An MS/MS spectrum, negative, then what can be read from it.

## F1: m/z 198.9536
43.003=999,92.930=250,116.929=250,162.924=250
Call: Likely inorganic or metal-containing ion. This scan alone may not settle the call. Observed at 172 s.

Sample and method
Organism or sample type: Homo sapiens
Mass spectrometer: ABI Sciex 6600 TripleTOF
Study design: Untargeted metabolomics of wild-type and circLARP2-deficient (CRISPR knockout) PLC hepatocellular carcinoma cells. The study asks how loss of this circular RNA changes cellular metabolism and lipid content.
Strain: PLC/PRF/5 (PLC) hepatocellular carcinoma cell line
Material: Cultured cells
Genotype: wild type
Sample: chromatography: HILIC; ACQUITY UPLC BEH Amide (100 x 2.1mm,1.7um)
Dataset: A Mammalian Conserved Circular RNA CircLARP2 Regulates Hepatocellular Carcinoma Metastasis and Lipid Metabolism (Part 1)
